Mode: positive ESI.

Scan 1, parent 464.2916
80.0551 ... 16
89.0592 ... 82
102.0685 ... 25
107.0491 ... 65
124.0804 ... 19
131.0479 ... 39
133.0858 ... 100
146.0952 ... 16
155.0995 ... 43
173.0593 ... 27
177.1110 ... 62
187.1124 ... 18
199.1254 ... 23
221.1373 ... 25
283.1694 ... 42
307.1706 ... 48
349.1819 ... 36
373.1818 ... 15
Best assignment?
Low-mass fragments fit 107.0491 C7H7O+. No confident formula. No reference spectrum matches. Elutes at 3.5 min.

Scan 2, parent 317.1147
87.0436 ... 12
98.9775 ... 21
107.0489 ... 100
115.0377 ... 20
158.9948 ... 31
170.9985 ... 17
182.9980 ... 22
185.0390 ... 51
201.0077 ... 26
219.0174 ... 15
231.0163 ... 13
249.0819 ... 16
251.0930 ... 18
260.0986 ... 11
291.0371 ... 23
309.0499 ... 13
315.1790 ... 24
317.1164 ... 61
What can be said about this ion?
The ion is C19H18NaO3+. Another ion of the same compound would help confirm this. Some main peaks are unassigned, so the spectrum may be mixed. Elutes at 3.5 min.

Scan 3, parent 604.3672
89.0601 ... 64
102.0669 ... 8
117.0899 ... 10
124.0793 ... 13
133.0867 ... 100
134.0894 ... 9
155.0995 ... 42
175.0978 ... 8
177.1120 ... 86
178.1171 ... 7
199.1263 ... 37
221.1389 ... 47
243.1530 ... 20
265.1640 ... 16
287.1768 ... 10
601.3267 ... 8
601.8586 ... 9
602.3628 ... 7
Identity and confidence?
Best ion formula, uncertain: C30H54NO11+. This scan alone may not settle the call. Elutes at 3.5 min.

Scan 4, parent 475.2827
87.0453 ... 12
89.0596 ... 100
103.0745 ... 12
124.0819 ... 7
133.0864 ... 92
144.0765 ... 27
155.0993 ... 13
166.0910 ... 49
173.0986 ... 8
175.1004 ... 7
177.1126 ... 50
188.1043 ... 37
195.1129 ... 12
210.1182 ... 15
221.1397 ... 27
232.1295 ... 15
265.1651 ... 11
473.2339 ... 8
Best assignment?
Low-mass fragments fit 144.0765 C5H10N3O2+, 89.0596 C4H9O2+. No confident formula. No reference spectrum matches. Elutes at 3.5 min.

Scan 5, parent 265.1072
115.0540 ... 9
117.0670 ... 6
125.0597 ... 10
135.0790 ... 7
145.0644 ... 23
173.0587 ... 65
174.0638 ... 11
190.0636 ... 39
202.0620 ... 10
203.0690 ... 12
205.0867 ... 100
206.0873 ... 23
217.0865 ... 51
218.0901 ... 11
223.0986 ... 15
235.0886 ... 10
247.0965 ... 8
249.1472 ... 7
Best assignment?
Losses from the precursor: C2H4O2 to 205.0867. The ion is C14H17O5+. This scan alone may not settle the call. Elutes at 3.5 min.

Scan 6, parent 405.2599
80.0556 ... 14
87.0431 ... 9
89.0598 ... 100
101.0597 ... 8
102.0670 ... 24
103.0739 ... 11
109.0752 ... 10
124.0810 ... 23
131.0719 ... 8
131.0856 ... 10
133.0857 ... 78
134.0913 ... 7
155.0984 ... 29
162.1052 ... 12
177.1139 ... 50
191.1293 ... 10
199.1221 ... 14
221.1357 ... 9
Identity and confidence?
Best ion formula, uncertain: C22H38NaO5+. This scan alone may not settle the call. Elutes at 3.5 min.

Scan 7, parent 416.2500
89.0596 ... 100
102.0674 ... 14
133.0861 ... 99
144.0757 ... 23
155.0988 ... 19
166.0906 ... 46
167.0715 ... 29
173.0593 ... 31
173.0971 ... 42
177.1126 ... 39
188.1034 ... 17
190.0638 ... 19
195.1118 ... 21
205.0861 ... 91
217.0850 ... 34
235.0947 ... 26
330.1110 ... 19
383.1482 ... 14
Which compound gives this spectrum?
Low-mass fragments fit 89.0596 C4H9O2+. No confident formula. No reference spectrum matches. Elutes at 3.5 min.

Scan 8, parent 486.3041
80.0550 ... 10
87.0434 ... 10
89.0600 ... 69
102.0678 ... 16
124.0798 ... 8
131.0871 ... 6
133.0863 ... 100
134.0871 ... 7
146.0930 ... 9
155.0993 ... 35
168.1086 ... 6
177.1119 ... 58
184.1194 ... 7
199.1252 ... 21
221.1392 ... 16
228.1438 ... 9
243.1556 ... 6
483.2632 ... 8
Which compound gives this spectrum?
Low-mass fragments fit 89.0600 C4H9O2+. No confident formula. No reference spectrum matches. Elutes at 3.5 min.

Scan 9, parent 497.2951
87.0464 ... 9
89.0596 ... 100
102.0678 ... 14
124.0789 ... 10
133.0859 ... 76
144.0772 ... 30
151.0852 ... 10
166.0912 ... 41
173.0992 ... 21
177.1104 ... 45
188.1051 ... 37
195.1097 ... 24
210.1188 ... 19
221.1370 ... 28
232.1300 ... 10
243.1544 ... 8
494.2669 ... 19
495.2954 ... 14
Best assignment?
Best ion formula, uncertain: C23H45O11+. This scan alone may not settle the call. Elutes at 3.5 min.
Candidates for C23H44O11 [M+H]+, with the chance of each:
- 0.13 C#CCOCCOCCOCCOCCOCCOCCOCCOCCOCCOCCO
- 0.87 none of these

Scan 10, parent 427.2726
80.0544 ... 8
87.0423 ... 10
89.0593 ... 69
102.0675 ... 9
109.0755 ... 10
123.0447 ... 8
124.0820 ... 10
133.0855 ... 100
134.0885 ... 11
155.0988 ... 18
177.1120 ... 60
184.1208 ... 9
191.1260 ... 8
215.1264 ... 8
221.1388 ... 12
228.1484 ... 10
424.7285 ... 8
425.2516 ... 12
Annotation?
Fragment formulas: 221.1388 C10H21O5+, 89.0593 C4H9O2+. Best ion formula, uncertain: C20H43O7S+. Elutes at 3.5 min.

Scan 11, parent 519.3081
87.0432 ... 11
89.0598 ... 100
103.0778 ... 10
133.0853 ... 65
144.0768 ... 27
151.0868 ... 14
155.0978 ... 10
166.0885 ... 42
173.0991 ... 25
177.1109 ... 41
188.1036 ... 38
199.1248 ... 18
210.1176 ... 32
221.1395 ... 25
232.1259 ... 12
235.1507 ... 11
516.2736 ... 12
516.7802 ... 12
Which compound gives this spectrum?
Low-mass fragments fit 151.0868 C8H11N2O+, 144.0768 C5H10N3O2+, 89.0598 C4H9O2+. No confident formula. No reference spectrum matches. Elutes at 3.5 min.

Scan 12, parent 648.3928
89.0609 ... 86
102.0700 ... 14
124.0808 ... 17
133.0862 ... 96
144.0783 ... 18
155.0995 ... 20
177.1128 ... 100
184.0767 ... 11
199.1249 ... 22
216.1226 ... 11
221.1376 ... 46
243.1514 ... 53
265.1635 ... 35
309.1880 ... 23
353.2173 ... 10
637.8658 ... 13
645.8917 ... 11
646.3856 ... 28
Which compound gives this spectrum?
No confident formula. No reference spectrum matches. Elutes at 3.5 min.

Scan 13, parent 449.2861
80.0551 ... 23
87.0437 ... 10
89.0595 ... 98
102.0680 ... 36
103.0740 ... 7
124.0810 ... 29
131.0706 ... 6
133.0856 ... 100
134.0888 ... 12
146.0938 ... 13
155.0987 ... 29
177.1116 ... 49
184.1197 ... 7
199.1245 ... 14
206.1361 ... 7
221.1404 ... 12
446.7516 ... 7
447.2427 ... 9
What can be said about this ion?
Low-mass fragments fit 131.0706 C6H11O3+, 89.0595 C4H9O2+, 87.0437 C4H7O2+. Ranked ion formulas (unconfirmed): C21H41N2O8+ (score 0.19, explains 48%). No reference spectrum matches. Elutes at 3.6 min.

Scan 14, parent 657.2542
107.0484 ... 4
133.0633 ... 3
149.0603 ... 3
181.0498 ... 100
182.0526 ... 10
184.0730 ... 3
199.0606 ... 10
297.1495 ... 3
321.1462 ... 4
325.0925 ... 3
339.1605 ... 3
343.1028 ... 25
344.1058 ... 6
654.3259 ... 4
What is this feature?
Likely formula C34H40O13 ([M+H]+, ion C34H41O13+). Elutes at 3.6 min.
Candidates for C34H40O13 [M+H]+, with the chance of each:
- 0.12 COc1cc(C(=O)OCC2OC(OC(CCc3ccc(O)cc3)CC(=O)CCc3ccc(O)cc3)C(O)C(O)C2O)cc(OC)c1O (in silico)
- 0.88 none of these

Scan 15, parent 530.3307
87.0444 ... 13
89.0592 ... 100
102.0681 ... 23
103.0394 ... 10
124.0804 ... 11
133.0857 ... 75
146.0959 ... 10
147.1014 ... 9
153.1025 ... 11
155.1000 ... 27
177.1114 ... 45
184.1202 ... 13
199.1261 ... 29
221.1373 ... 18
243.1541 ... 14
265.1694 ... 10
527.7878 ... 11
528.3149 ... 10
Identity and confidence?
Best ion formula, uncertain: C27H48NO9+. This scan alone may not settle the call. Elutes at 3.6 min.

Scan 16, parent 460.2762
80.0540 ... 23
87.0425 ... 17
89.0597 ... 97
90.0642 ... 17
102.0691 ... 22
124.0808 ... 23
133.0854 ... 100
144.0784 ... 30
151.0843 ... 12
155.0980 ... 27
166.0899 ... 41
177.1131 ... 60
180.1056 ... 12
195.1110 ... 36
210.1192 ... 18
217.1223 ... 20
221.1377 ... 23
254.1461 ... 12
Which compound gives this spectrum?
Low-mass fragments fit 89.0597 C4H9O2+. No confident formula. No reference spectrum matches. Elutes at 3.6 min.

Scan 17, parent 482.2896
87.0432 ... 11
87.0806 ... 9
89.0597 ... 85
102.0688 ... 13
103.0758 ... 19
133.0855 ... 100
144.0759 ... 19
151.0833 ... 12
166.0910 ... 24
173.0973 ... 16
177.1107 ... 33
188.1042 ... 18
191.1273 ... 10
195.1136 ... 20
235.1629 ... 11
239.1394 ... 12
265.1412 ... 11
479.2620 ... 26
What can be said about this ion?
Best ion formula, uncertain: C29H40NO5+. Elutes at 3.6 min.

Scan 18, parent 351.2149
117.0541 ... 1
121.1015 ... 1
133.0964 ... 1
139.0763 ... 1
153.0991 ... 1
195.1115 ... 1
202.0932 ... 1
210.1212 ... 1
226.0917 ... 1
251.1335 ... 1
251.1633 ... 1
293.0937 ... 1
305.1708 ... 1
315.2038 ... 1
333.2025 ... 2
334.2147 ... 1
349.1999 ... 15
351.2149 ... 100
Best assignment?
Best ion formula, uncertain: C18H32NaO5+. This scan alone may not settle the call. Elutes at 3.6 min.

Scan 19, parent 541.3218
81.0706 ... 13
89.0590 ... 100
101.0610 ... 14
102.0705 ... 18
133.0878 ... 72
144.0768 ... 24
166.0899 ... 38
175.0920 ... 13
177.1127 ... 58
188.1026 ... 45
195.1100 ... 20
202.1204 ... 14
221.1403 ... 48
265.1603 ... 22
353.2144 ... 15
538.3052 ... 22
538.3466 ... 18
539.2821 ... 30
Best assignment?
The ion is C25H49O12+. This scan alone may not settle the call. Elutes at 3.6 min.

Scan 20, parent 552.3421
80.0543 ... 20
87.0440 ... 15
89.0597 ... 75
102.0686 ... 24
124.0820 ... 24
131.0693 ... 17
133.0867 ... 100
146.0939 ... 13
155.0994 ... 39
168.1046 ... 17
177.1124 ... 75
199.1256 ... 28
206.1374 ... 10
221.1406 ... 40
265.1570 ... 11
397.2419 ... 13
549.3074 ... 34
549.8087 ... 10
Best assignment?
Low-mass fragments fit 89.0597 C4H9O2+, 87.0440 C4H7O2+. No confident formula. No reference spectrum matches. Elutes at 3.6 min.

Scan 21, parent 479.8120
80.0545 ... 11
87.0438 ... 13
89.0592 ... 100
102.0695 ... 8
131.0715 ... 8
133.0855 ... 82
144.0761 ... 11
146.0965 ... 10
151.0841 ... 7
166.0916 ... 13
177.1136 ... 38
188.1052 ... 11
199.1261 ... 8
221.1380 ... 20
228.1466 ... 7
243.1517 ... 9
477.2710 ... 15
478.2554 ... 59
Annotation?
Low-mass fragments fit 146.0965 C10H12N+, 89.0592 C4H9O2+, 87.0438 C4H7O2+. No confident formula. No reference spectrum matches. Elutes at 3.6 min.

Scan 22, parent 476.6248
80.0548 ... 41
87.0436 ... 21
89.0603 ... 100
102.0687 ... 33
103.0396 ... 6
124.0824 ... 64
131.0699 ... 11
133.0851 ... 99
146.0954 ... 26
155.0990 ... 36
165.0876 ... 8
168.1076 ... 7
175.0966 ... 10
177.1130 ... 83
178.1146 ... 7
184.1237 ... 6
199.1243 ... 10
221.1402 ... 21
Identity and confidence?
Low-mass fragments fit 131.0699 C6H11O3+, 87.0436 C4H7O2+. No confident formula. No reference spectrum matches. Elutes at 3.6 min.

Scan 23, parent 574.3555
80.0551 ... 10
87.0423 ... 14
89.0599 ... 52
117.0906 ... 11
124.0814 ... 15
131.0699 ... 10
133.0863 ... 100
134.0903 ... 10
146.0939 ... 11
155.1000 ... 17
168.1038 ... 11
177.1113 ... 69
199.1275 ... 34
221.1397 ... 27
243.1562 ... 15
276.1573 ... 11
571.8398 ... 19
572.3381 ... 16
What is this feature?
Low-mass fragments fit 131.0699 C6H11O3+, 117.0906 C6H13O2+, 89.0599 C4H9O2+. No confident formula. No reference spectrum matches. Elutes at 3.6 min.

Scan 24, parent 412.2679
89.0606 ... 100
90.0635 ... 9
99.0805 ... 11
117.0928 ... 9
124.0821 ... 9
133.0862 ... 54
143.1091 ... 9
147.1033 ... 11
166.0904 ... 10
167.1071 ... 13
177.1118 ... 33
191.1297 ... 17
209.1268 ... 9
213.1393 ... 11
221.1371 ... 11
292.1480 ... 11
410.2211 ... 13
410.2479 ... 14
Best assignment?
Low-mass fragments fit 167.1071 C10H15O2+, 99.0805 C6H11O+. No confident formula. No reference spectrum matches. Elutes at 3.6 min.

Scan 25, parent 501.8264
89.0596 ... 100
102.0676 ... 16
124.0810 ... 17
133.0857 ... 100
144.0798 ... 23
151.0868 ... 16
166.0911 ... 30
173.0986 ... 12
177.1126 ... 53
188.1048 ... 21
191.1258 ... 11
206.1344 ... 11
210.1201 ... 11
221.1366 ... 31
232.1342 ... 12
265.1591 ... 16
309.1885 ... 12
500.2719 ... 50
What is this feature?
Low-mass fragments fit 151.0868 C8H11N2O+, 89.0596 C4H9O2+. No confident formula. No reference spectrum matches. Elutes at 3.6 min.
